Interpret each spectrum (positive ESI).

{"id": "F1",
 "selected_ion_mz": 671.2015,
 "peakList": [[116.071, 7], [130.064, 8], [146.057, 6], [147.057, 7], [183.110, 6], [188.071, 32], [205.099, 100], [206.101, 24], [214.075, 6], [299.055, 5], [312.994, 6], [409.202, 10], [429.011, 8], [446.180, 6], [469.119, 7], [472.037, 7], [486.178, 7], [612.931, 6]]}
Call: Small ions: 130.064 C9H8N+, 116.071 C5H10NO2+. No confident formula. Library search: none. RT = 90 s

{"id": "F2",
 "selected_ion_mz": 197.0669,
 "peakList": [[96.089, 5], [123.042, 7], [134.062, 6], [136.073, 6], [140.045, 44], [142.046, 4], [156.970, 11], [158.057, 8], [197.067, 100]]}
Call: [M+H]+ of C7H8N4O3; best candidate, uncertain: 1,7-dimethyluric acid, Cn1c(=O)[nH]c2[nH]c(=O)n(C)c2c1=O. Class: Imidazopyrimidines. This scan alone may not settle the call. RT = 82 s.
Candidates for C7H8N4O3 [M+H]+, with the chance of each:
1,7-dimethyluric acid, Cn1c(=O)[nH]c2[nH]c(=O)n(C)c2c1=O (55%)
1,9-dimethyluric acid, Cn1c(=O)[nH]c2c([nH]c(=O)n2C)c1=O (3%)
1,3-dimethyluric acid, Cn1c(=O)c2[nH]c(=O)[nH]c2n(C)c1=O (3%)
none of these (39%)
Peak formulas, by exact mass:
197.067 C7H9N4O3+ (precursor)
140.045 C5H6N3O2+ loss of C2H3NO
123.042 C5H5N3O+•

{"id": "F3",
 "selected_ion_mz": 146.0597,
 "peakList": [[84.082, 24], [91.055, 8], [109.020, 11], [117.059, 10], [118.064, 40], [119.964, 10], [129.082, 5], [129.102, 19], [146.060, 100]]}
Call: Composition C9H8NO+; not identified further. RT = 83 s

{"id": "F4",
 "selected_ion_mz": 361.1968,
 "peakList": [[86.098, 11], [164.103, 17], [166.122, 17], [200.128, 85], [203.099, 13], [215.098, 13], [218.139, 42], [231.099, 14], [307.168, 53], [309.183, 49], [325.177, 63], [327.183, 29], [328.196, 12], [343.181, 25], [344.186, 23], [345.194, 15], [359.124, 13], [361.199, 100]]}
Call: Small ions: 166.122 C10H16NO+. No confident formula. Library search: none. RT = 110 s

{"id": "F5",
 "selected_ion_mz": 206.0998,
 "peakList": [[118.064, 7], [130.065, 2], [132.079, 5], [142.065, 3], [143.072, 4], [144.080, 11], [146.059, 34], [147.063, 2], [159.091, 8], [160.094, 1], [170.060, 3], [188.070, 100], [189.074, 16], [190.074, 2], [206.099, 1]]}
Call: Small ions: 144.080 C10H10N+, 118.064 C8H8N+. No confident formula. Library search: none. RT = 81 s

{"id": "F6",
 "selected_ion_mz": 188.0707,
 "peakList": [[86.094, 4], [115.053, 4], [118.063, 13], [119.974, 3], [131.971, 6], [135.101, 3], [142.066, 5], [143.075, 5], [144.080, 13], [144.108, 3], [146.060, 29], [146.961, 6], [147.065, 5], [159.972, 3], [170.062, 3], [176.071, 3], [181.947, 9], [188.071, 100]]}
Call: Composition C11H10NO2+; not identified further. RT = 80 s

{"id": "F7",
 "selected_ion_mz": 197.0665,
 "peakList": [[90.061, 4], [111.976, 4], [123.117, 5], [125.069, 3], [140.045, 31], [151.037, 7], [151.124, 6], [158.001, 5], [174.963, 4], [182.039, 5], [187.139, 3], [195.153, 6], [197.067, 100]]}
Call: Tentatively 1,7-dimethyluric acid, Cn1c(=O)[nH]c2[nH]c(=O)n(C)c2c1=O or a related isomer (C7H8N4O3, [M+H]+). RT = 83 s

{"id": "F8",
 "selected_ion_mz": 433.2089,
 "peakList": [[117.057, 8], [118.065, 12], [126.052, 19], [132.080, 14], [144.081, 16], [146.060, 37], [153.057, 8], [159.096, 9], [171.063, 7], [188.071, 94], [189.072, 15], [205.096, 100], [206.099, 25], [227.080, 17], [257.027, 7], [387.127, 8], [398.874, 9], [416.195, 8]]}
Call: Ion C21H29N4O6+, likely [M+H]+ of C21H28N4O6; structure open. This scan alone may not settle the call. RT = 85 s.
Peak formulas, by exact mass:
227.080 C13H11N2O2+
205.096 C11H13N2O2+
146.060 C9H8NO+
144.081 C10H10N+
132.080 C9H10N+
126.052 C4H6N4O+•
118.065 C8H8N+

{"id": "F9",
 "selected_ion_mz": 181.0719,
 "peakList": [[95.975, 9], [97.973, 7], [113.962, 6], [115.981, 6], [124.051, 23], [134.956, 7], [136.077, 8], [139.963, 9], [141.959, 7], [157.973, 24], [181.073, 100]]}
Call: Composition C7H9N4O2+; not identified further. This scan alone may not settle the call. RT = 92 s

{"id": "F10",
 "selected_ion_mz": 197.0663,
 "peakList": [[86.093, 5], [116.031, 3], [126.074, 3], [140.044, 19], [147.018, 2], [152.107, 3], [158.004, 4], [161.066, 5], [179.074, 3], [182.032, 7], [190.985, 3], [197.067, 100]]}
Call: Composition C7H9N4O3+; not identified further. This scan alone may not settle the call. RT = 81 s

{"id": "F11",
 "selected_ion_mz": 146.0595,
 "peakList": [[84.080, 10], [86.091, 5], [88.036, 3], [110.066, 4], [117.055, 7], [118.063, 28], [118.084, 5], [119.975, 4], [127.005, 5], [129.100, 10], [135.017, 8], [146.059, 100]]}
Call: Composition C9H8NO+; not identified further. This scan alone may not settle the call. RT = 85 s

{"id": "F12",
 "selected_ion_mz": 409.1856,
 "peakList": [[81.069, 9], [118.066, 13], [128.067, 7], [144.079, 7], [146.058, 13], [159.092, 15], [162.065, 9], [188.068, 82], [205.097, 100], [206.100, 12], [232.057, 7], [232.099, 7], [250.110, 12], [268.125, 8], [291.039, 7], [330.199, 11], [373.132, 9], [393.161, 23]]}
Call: Tentative composition C22H25N4O4+. This scan alone may not settle the call. RT = 87 s.
Peak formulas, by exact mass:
250.110 C16H14N2O+•
205.097 C11H13N2O2+
188.068 C9H8N4O+•
162.065 C8H8N3O+
159.092 C10H11N2+
146.058 C7H6N4+•
144.079 C10H10N+
81.069 C6H9+

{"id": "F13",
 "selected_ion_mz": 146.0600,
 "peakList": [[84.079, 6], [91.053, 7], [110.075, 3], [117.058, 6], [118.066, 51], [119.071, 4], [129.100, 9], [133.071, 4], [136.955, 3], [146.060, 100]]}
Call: Composition C9H8NO+; not identified further. This scan alone may not settle the call. RT = 87 s

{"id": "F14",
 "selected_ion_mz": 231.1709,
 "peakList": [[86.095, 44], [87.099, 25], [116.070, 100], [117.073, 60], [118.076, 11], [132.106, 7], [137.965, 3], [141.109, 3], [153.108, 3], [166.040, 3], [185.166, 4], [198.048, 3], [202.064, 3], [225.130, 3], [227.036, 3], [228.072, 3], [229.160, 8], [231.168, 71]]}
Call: Small ions: 116.070 C5H10NO2+, 86.095 C5H12N+. Possible markers: 86.095 (leucine or isoleucine immonium). No confident formula. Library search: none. RT = 115 s

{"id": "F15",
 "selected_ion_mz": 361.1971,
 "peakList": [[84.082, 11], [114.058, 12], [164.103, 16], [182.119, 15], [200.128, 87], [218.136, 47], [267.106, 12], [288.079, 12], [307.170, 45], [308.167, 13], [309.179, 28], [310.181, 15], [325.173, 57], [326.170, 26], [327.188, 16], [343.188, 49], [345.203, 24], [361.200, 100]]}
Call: No confident formula. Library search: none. RT = 112 s

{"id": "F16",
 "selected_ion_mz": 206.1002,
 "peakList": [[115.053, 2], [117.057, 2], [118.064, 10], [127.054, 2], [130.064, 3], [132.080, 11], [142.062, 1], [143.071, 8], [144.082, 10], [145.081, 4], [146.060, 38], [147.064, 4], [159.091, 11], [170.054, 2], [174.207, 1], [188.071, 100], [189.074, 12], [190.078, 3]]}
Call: Small ions: 132.080 C9H10N+. No confident formula. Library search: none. RT = 80 s

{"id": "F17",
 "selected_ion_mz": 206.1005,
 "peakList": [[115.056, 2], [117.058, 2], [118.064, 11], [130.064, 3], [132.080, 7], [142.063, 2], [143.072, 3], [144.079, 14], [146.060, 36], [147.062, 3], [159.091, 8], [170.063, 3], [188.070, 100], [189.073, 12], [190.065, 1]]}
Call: Small ions: 132.080 C9H10N+. No confident formula. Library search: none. RT = 81 s

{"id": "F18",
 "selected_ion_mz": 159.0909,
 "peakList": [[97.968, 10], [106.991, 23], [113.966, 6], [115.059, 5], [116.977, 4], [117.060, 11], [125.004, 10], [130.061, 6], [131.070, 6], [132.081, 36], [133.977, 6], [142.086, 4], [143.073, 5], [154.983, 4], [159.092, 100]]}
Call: Composition C10H11N2+; not identified further. This scan alone may not settle the call. RT = 87 s

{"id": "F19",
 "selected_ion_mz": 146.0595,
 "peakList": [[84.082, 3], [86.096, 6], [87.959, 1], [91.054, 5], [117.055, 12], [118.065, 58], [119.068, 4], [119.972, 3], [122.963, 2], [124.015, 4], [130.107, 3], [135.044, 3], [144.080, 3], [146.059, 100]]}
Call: Composition C9H8NO+; not identified further. This scan alone may not settle the call. RT = 90 s.
Peak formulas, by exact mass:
146.059 C9H8NO+ (precursor)
118.065 C8H8N+ loss of CO
91.054 C7H7+ loss of C2HNO

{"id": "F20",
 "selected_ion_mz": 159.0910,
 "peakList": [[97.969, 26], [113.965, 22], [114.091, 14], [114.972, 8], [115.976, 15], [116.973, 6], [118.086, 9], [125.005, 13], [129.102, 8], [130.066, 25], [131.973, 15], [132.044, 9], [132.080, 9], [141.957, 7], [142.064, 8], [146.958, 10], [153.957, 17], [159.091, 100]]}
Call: Tentative composition C10H11N2+. This scan alone may not settle the call. RT = 83 s

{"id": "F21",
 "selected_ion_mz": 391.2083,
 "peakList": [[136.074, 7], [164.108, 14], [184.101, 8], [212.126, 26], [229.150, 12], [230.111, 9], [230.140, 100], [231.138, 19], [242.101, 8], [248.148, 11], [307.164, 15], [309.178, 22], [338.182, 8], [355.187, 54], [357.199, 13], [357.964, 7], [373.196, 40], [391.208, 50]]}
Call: Ion C17H31N2O8+, likely [M+H]+ of C17H30N2O8; structure open. Class: Carboxylic acids and derivatives. RT = 112 s.
Candidates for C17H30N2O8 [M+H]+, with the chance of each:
CC(C)CC(NCC(=O)C(O)C(O)C(O)CO)C(=O)N1CCCC1C(=O)O (in silico) (17%)
CCC(C)C(NCC(=O)C(O)C(O)C(O)CO)C(=O)N1CCCC1C(=O)O (in silico) (3%)
none of these (80%)
Peak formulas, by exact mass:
391.208 C17H31N2O8+ (precursor)
373.196 C17H29N2O7+ loss of H2O
307.164 C16H23N2O4+ loss of CH8O4
248.148 C11H22NO5+
242.101 C11H16NO5+
231.138 C15H19O2+
230.140 C14H18N2O+•
136.074 C8H10NO+

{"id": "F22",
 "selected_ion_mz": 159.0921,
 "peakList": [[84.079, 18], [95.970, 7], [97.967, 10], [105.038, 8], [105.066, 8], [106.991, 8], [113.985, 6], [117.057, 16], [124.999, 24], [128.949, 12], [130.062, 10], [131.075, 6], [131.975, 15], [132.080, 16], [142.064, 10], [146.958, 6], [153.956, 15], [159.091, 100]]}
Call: Composition C10H11N2+; not identified further. This scan alone may not settle the call. RT = 86 s

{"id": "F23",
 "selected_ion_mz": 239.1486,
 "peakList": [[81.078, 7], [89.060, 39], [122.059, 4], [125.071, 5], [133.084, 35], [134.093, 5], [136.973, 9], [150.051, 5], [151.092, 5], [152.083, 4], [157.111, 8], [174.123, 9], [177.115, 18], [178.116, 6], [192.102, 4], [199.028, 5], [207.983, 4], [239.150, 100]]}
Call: Small ions: 174.123 C7H16N3O2+, 125.071 C6H9N2O+, 89.060 C4H9O2+. Possible markers: 89.060 (polyethylene glycol unit). No confident formula. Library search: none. RT = 104 s

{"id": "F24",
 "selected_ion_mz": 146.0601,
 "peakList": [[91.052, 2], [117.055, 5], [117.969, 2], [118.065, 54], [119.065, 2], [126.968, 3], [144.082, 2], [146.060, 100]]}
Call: Composition C9H8NO+; not identified further. This scan alone may not settle the call. RT = 89 s.
Peak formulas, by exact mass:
146.060 C9H8NO+ (precursor)
118.065 C8H8N+ loss of CO

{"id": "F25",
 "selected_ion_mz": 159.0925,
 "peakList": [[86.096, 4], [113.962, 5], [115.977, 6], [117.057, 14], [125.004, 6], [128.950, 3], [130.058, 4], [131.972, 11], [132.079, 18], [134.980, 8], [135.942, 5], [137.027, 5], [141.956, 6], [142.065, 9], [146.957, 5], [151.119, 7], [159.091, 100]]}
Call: Mass differences fit NH3 to 142.065. Small ions: 142.065 C10H8N+. No confident formula. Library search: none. RT = 92 s

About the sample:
Species: Homo sapiens
Instrument: maXis
Study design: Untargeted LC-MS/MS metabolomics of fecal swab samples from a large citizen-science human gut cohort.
Clinical group: healthy
Material: feces
Extract: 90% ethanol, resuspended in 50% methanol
Dataset: AmericanGut3K dataset
Tags: Fecal
